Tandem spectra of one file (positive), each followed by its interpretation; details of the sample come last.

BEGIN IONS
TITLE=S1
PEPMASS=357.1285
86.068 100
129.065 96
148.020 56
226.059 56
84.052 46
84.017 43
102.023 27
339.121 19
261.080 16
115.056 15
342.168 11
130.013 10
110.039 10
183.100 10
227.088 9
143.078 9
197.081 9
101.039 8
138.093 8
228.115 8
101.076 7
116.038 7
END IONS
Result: Fragments with one fitting formula: 129.065 C5H9N2O2+, 101.039 C8H5+. No formula scored well. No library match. tR 138 s.

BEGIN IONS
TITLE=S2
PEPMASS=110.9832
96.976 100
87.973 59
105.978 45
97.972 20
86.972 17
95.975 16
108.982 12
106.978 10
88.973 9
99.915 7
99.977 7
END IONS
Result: Reads as inorganic or metal-containing ion. tR 354 s.

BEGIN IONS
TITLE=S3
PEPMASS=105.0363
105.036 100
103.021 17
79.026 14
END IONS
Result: Tentative composition C4H9OS+. This scan alone may not settle the call. tR 374 s.

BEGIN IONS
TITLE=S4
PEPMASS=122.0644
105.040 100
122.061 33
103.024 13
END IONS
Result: Tentative composition C4H12NOS+. This scan alone may not settle the call. tR 404 s.

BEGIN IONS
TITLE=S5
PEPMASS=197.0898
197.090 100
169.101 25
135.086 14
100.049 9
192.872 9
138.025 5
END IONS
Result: No formula scored well. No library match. tR 438 s.

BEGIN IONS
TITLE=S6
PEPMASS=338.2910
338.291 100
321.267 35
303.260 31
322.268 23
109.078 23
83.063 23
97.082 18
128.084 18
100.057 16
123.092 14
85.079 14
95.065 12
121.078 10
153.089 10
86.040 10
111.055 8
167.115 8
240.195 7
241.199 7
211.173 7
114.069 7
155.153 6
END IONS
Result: Fragments with one fitting formula: 155.153 C9H19N2+, 123.092 C7H11N2+, 111.055 C5H7N2O+. No formula scored well. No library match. tR 466 s.

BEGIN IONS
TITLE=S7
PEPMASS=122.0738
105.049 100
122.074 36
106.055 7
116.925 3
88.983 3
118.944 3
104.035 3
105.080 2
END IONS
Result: Tentative composition C3H12N3S+. This scan alone may not settle the call. tR 478 s.

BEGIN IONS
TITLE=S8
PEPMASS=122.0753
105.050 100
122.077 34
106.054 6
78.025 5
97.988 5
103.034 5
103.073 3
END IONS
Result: Tentative composition C3H12N3S+. This scan alone may not settle the call. tR 486 s.

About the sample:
Study organism: Homo sapiens
Mass spectrometer: maXis
Study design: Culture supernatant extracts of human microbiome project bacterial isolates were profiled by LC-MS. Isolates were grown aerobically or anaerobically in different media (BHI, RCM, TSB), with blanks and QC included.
Run details: medium: tryptic soy broth; strain: Actinomyces gerencseriae F0344; extract: SPE, 100% methanol elution; setting: aerobic; material: culture supernatant; method: C18 reverse phase, positive ESI, maXis Impact HD
Study: HMP cultures full set
Repository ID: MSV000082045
